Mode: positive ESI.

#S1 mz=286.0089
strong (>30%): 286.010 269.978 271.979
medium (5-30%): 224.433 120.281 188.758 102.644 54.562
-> Reads as inorganic or metal-containing ion. A better scan would help confirm this. Observed at 0.1 min.

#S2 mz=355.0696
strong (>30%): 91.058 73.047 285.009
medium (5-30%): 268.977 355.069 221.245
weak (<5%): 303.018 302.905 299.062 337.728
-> Reads as siloxane background ion. Observed at 0.1 min.

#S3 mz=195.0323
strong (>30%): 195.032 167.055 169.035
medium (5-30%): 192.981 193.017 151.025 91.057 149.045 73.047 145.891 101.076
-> Reads as siloxane background ion. Observed at 0.2 min.

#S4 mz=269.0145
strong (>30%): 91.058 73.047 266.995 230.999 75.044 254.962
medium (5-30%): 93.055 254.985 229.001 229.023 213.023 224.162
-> No confident formula. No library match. Observed at 0.2 min.

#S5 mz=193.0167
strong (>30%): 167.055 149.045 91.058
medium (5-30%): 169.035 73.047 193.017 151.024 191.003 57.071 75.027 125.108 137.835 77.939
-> Reads as siloxane background ion. Observed at 0.2 min.

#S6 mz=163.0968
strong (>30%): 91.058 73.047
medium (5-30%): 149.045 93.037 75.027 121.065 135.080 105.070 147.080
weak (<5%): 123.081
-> No confident formula. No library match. Observed at 0.2 min.

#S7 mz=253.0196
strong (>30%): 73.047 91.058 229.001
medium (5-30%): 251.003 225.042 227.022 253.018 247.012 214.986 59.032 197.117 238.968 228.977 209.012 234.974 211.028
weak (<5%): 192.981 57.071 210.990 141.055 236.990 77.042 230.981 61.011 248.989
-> Likely iron adduct ion: FeC7H17O4S+. Observed at 0.3 min.

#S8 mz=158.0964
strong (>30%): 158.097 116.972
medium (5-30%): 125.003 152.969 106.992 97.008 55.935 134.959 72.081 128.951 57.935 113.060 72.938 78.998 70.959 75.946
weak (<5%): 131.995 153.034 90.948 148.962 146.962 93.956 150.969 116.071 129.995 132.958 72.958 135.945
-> No confident formula. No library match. Observed at 0.3 min.

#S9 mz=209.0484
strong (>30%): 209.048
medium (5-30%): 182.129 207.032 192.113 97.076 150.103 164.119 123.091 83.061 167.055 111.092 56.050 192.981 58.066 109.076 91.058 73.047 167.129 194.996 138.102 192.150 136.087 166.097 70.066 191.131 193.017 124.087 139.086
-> Reads as siloxane background ion. A better scan would help confirm this. Observed at 0.3 min.

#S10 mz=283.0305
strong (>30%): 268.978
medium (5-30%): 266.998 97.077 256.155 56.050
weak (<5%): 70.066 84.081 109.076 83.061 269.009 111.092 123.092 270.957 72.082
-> Reads as inorganic or metal-containing ion. A better scan would help confirm this. Observed at 0.3 min.

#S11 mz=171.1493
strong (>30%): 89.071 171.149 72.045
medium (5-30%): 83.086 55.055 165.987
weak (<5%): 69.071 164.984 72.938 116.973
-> Ion C9H19N2O+, likely [M+H]+ of C9H18N2O; structure open. Observed at 0.4 min.
Possible structures for C9H18N2O [M+H]+ (probability): 3-Cyclohexyl-1,1-dimethylurea, CN(C)C(=O)NC1CCCCC1, p=28%; none of these, p=72%
Peaks: 171.149 C9H19N2O+ precursor; 89.071 C3H9N2O+ loss of C6H10; 83.086 C6H11+ loss of C3H8N2O; 72.045 C3H6NO+ loss of C6H13N; 69.071 C5H9+; 55.055 C4H7+

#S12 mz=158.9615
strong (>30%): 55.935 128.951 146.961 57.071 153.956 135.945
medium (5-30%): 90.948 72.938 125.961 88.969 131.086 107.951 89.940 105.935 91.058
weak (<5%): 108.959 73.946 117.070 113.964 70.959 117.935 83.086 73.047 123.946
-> Reads as inorganic or metal-containing ion. Observed at 0.4 min.

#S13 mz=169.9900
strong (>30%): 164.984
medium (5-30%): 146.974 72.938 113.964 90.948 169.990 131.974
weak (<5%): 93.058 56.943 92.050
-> Reads as inorganic or metal-containing ion. Observed at 0.4 min.

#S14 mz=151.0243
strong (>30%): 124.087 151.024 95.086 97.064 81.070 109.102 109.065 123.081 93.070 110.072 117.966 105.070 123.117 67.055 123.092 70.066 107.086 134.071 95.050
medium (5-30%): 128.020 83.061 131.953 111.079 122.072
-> No confident formula. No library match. Observed at 0.4 min.

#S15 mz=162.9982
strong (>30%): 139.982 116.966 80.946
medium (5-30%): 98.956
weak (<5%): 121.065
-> Reads as inorganic or metal-containing ion. Observed at 0.5 min.

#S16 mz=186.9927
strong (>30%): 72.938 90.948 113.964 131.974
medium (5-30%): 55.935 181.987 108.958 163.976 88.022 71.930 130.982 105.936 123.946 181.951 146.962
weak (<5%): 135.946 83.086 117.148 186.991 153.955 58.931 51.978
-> Reads as inorganic or metal-containing ion. Observed at 0.6 min.

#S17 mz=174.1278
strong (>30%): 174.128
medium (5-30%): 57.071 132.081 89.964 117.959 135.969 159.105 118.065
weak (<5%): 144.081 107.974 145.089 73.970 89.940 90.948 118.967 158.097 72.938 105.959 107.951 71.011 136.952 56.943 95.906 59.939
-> [M+H]+ of C12H15N; best candidate, uncertain: 2,2,4-Trimethyl-1,2-dihydroquinoline, CC1=CC(C)(C)Nc2ccccc21. Observed at 0.6 min.
Possible structures for C12H15N [M+H]+ (probability): 2,2,4-Trimethyl-1,2-dihydroquinoline, CC1=CC(C)(C)Nc2ccccc21, p=61%; 3-tert-butyl-1H-indole, CC(C)(C)c1c[nH]c2ccccc12, p=6%; 2-tert-butyl-3H-indole, CC(C)(C)C1=Nc2ccccc2C1, p=4%; none of these, p=29%
Peaks: 174.128 C12H16N+ precursor; 159.105 C11H13N+•; 158.097 C11H12N+ loss of CH4; 145.089 C10H11N+•; 144.081 C10H10N+ loss of C2H6; 132.081 C9H10N+ loss of C3H6; 118.065 C8H8N+ loss of C4H8; 57.071 C4H9+

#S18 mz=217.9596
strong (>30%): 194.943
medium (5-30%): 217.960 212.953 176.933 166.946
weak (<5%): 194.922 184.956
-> Reads as inorganic or metal-containing ion. Observed at 0.6 min.

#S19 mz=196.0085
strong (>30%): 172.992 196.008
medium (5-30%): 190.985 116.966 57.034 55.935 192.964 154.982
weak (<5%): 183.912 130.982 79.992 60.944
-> Reads as inorganic or metal-containing ion. Observed at 0.7 min.

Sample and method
Source: Oscillatoria acuminata PCC 6304
MS platform: Q Exactive HF
Extract: solid phase extraction
Material: culture supernatant
Setting: shaking flask culture
Study: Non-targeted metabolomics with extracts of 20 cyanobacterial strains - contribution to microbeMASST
